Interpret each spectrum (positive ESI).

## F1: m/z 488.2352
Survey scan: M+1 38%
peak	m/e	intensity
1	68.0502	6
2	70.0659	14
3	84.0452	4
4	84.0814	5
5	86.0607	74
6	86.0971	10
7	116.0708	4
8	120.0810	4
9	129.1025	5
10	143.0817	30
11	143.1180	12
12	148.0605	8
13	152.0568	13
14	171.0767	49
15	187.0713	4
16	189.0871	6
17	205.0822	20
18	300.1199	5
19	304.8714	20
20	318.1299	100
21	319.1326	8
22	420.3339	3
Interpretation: [M+H]+ of C20H33N5O9; a weak lead is CC(C)CC(NC(=O)CN)C(=O)N1CC(O)CC1C(=O)NCC(=O)NC(CCC(=O)O)C(=O)O or something close to it. Estimated probability 0.51. Eluted at 7.6 min. Collision energy 35.
Chance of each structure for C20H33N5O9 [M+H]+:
  CC(C)CC(NC(=O)CN)C(=O)N1CC(O)CC1C(=O)NCC(=O)NC(CCC(=O)O)C(=O)O (0.41)
  CCC(C)C(NC(=O)CN)C(=O)N1CC(O)CC1C(=O)NCC(=O)NC(CCC(=O)O)C(=O)O (in silico) (0.04)
  none of these (0.55)
Fragment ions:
  m/z 68.0502 C4H6N+
  m/z 70.0659 C4H8N+
  m/z 84.0814 C5H10N+
  m/z 86.0607 C4H8NO+
  m/z 86.0971 C5H12N+
  m/z 129.1025 C6H13N2O+
  m/z 143.0817 C6H11N2O2+
  m/z 143.1180 C7H15N2O+
  m/z 148.0605 C5H10NO4+
  m/z 171.0767 C7H11N2O3+
  m/z 187.0713 C7H11N2O4+
  m/z 189.0871 C7H13N2O4+
  m/z 205.0822 C7H13N2O5+
  m/z 300.1199 C12H18N3O6+ loss of C8H16N2O3
  m/z 318.1299 C12H20N3O7+ loss of C8H14N2O2

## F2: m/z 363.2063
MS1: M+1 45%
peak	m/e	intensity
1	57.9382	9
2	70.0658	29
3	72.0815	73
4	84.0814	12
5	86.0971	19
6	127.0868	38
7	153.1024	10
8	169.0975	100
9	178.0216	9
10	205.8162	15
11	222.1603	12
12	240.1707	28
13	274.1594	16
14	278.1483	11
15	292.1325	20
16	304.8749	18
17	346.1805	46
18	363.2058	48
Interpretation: Neutral losses: NH3 to 346.1805. Candidate ion formulas, none certain: C23H27N2O2+, score 0.69. The first would be C23H26N2O2 as [M+H]+. Under C23H27N2O2+: fragments: 346.1805 C23H24NO2+, 274.1594 C20H20N+, 169.0975 C8H13N2O2+, 153.1024 C8H13N2O+, 127.0868 C6H11N2O+, 86.0971 C5H12N+, 84.0814 C5H10N+, 72.0815 C4H10N+, 70.0658 C4H8N+. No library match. Eluted at 7.6 min. Collision energy 35.

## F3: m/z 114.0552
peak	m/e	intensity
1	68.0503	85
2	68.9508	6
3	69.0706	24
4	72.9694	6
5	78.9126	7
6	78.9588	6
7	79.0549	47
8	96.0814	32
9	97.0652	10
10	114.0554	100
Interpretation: Tentative composition C5H8NO2+. The call may need more than this one scan. The spectrum may be mixed. Eluted at 7.6 min. Collision energy 35.

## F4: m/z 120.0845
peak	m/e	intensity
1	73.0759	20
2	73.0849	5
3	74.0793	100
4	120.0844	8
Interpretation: Neutral losses: CH2O2 to 74.0793. No confident formula. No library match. Eluted at 7.6 min. Collision energy 35.

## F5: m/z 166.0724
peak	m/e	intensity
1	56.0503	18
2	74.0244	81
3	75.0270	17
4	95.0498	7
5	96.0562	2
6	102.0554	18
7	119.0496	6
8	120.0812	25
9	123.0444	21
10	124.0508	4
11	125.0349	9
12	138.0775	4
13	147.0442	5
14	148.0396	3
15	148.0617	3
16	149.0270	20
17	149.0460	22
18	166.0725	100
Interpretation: Tentative composition C6H8N5O+. Some main peaks are unassigned, so the spectrum may be mixed. The spectrum may be mixed. Eluted at 7.6 min. Collision energy 35.

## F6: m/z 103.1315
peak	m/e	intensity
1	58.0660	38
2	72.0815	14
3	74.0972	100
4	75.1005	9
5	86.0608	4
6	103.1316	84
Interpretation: [M+H]+ of C6H15N; best candidate, uncertain: Triethylamine, CCN(CC)CC. Likely class: Organonitrogen compounds. The selected precursor is its M+1 isotope peak. Estimated probability 0.68. Eluted at 7.6 min. Collision energy 35.

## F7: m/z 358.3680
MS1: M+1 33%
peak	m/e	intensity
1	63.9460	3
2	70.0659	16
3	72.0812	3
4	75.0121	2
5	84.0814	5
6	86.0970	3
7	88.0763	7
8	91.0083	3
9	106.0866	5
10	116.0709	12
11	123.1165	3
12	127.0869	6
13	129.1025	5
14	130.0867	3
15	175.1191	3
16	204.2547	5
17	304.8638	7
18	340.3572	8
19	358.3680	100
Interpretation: Ion formula C22H48NO2+; adduct and structure open. Eluted at 7.6 min. Collision energy 35.

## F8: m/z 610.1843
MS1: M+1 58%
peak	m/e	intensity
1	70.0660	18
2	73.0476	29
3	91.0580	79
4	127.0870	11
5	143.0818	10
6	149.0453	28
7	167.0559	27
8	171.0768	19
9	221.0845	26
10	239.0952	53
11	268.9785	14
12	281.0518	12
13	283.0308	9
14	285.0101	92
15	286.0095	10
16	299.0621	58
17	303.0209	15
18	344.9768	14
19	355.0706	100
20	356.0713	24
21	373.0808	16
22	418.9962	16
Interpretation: By mass alone: 171.0768 C7H11N2O3+, 149.0453 C5H9O5+, 143.0818 C6H11N2O2+, 127.0870 C6H11N2O+. No confident formula. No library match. Eluted at 7.7 min. Collision energy 35.

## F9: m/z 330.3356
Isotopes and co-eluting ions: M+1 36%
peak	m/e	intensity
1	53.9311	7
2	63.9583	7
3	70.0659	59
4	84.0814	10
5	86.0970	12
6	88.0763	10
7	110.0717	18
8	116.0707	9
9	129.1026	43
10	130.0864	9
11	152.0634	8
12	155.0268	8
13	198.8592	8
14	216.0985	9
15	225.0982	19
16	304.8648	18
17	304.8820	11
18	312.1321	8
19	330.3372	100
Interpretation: By mass alone: 130.0864 C6H12NO2+, 129.1026 C6H13N2O+, 116.0707 C5H10NO2+, 110.0717 C5H8N3+, 88.0763 C4H10NO+, 86.0970 C5H12N+, 84.0814 C5H10N+, 70.0659 C4H8N+. Commonly read as 110.0717 (histidine immonium), 86.0970 (leucine or isoleucine immonium), 84.0814 (lysine or pipecolate immonium), though other structures fit. No confident formula. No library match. Eluted at 7.7 min. Collision energy 35.

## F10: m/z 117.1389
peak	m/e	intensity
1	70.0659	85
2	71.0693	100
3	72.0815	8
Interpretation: Tentative composition C6H17N2+. Some main peaks are unassigned, so the spectrum may be mixed. The spectrum may be mixed. Eluted at 7.7 min. Collision energy 35.

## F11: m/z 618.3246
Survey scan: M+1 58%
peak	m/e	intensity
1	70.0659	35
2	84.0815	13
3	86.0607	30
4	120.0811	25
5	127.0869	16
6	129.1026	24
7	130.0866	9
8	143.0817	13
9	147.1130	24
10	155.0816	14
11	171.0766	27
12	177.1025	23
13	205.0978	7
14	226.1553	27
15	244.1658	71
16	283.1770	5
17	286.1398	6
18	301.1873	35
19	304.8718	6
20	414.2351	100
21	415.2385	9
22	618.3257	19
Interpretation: Likely NCCCCC(NC(=O)C1CCCN1C(=O)CNC(=O)C1CC(O)CN1C(=O)C(Cc1ccccc1)NC(=O)CN)C(=O)O or a close isomer (C29H43N7O8, [M+H]+). Estimated probability 0.75. Eluted at 7.7 min. Collision energy 35.
Chance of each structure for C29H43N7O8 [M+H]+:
  NCCCCC(NC(=O)C1CCCN1C(=O)CNC(=O)C1CC(O)CN1C(=O)C(Cc1ccccc1)NC(=O)CN)C(=O)O (0.75)
  none of these (0.25)
Fragment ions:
  m/z 70.0659 C4H8N+
  m/z 84.0815 C5H10N+
  m/z 86.0607 C4H8NO+
  m/z 120.0811 C8H10N+
  m/z 127.0869 C6H11N2O+
  m/z 129.1026 C6H13N2O+
  m/z 130.0866 C6H12NO2+
  m/z 143.0817 C6H11N2O2+
  m/z 147.1130 C6H15N2O2+
  m/z 155.0816 C7H11N2O2+
  m/z 171.0766 C7H11N2O3+
  m/z 177.1025 C10H13N2O+
  m/z 205.0978 C11H13N2O2+
  m/z 226.1553 C11H20N3O2+
  m/z 244.1658 C11H22N3O3+
  m/z 414.2351 C18H32N5O6+
  m/z 618.3257 C29H44N7O8+ precursor

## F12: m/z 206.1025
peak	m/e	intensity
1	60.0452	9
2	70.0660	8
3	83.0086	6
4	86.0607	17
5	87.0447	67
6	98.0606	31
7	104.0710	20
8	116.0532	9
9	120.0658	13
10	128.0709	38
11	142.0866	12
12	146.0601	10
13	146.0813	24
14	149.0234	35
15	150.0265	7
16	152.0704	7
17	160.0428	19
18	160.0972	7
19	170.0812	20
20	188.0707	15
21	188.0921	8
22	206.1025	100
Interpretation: Likely formula C8H15NO5 ([M+H]+, ion C8H16NO5+). Estimated probability 0.82. Eluted at 7.8 min. Collision energy 35.
Fragment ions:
  m/z 60.0452 C2H6NO+ loss of C6H10O4
  m/z 70.0660 C4H8N+ loss of C4H8O5
  m/z 86.0607 C4H8NO+ loss of C4H8O4
  m/z 87.0447 C4H7O2+ loss of C4H9NO3
  m/z 98.0606 C5H8NO+ loss of C3H8O4
  m/z 104.0710 C4H10NO2+ loss of C4H6O3
  m/z 120.0658 C4H10NO3+ loss of C4H6O2
  m/z 128.0709 C6H10NO2+ loss of C2H6O3
  m/z 142.0866 C7H12NO2+ loss of CH2O2 + H2O
  m/z 146.0813 C6H12NO3+ loss of C2H4O2
  m/z 152.0704 C8H10NO2+ loss of 3 H2O
  m/z 160.0972 C7H14NO3+ loss of CH2O2
  m/z 170.0812 C8H12NO3+ loss of 2 H2O
  m/z 188.0921 C8H14NO4+ loss of H2O
  m/z 206.1025 C8H16NO5+ precursor

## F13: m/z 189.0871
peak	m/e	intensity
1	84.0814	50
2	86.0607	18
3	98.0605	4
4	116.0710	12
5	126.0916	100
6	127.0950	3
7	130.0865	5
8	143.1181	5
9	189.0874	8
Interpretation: Ion formula C7H13N2O4+; adduct and structure open. Possibly formed in the source. The spectrum may be mixed. Eluted at 7.8 min. Collision energy 35.

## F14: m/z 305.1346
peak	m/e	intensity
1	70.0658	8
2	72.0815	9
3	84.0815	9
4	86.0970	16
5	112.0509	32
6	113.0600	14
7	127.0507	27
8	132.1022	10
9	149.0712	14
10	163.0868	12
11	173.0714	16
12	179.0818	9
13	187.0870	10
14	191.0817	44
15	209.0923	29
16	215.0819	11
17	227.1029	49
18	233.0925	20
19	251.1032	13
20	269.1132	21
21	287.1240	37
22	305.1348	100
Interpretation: [M+H]+ of C12H20N2O7; a weak lead is Deoxyfructosazine, OCC(O)C(O)Cc1cnc(C(O)C(O)C(O)CO)cn1 or something close to it. Estimated probability 0.70. Eluted at 7.8 min. Collision energy 35.
Chance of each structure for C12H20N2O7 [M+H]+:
  OCC(O)C(O)Cc1cncc(C(O)C(O)C(O)CO)n1 (0.06)
  Deoxyfructosazine, OCC(O)C(O)Cc1cnc(C(O)C(O)C(O)CO)cn1 (0.05)
  none of these (0.89)
Fragment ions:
  m/z 70.0658 C4H8N+
  m/z 72.0815 C4H10N+
  m/z 84.0815 C5H10N+
  m/z 86.0970 C5H12N+
  m/z 113.0600 C6H9O2+ loss of C6H12N2O5
  m/z 127.0507 C5H7N2O2+ loss of C7H14O5
  m/z 132.1022 C6H14NO2+ loss of C6H7NO5
  m/z 149.0712 C8H9N2O+ loss of C4H12O6
  m/z 163.0868 C9H11N2O+ loss of C3H10O6
  m/z 173.0714 C10H9N2O+ loss of C2H12O6
  m/z 179.0818 C9H11N2O2+ loss of C3H10O5
  m/z 187.0870 C11H11N2O+ loss of CH10O6
  m/z 191.0817 C10H11N2O2+ loss of C2H10O5
  m/z 209.0923 C10H13N2O3+ loss of C2H8O4
  m/z 215.0819 C12H11N2O2+ loss of H10O5
  m/z 227.1029 C10H15N2O4+ loss of C2H6O3
  m/z 233.0925 C12H13N2O3+ loss of H8O4
  m/z 251.1032 C12H15N2O4+ loss of 3 H2O
  m/z 287.1240 C12H19N2O6+ loss of H2O
  m/z 305.1348 C12H21N2O7+ precursor

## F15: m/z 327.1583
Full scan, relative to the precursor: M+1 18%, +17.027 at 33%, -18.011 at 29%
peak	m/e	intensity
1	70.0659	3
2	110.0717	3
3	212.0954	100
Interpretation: Candidate ion formulas, none certain: C14H24N4O3P+, score 0.25. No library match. Eluted at 7.8 min. Collision energy 35.

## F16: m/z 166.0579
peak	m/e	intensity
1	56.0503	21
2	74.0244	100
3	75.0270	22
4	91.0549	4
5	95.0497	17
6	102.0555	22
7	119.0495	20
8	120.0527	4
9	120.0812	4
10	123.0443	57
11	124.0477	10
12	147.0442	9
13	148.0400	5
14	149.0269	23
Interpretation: Ion formula C9H9O3+; adduct and structure open. The selected precursor is its M+1 isotope peak. The spectrum may be mixed. Eluted at 7.8 min. Collision energy 35.

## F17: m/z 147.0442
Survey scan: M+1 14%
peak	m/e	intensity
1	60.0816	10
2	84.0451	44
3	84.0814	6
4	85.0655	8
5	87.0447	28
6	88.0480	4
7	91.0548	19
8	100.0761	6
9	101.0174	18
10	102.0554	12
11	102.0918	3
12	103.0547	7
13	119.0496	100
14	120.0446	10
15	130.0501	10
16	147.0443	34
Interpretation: Ion formula C9H7O2+; adduct and structure open. Possibly formed in the source. Eluted at 7.9 min. Collision energy 35.

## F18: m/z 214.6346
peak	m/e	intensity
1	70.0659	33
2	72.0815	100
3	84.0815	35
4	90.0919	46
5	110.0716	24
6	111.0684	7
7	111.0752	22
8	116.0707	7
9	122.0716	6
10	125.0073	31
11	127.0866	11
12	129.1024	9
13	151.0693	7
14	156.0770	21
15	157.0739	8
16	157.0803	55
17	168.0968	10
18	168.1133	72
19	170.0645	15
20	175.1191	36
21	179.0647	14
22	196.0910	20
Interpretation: No confident formula. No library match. The spectrum may be mixed. Eluted at 7.9 min. Collision energy 35.

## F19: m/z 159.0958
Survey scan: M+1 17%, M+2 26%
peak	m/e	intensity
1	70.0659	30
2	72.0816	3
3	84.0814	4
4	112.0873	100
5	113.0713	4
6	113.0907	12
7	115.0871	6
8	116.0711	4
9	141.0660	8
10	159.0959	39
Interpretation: Likely formula C6H11N3O2 ([M+H]+, ion C6H12N3O2+). Likely class: Carboxylic acids and derivatives. The selected precursor is its M+1 isotope peak. Estimated probability 0.92. Eluted at 7.9 min. Collision energy 35.

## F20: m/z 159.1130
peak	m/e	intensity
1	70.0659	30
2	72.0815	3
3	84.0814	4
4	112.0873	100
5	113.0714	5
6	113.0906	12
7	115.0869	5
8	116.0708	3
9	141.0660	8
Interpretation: Tentative composition C7H15N2O2+. The call may need more than this one scan. The spectrum may be mixed. Eluted at 7.9 min. Collision energy 35.

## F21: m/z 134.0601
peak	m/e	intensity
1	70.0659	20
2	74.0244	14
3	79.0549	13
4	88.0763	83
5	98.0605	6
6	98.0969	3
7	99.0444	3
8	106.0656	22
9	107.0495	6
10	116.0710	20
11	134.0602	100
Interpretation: Tentative composition C8H8NO+. The spectrum may be mixed. Eluted at 7.9 min. Collision energy 35.

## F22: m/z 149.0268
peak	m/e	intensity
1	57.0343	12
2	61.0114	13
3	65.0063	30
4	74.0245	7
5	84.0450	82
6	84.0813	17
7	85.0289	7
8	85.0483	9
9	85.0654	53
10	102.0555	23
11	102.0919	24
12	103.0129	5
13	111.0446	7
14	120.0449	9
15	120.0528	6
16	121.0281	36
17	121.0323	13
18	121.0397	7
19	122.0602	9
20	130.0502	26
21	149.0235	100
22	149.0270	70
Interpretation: By mass alone: 85.0654 C5H9O+, 85.0289 C4H5O2+, 74.0245 C2H4NO2+. No confident formula. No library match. The spectrum may be mixed. Eluted at 7.9 min. Collision energy 35.

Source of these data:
Organism: Bacteroides thetaiotaomicron
MS platform: Thermo Q-Exactive HF
Method: HILIC-HRMS
Strain: ATCC 29148
Material: microbial cells
Time: 24 h
Treatment: 13C-labelled inulin tracer
Data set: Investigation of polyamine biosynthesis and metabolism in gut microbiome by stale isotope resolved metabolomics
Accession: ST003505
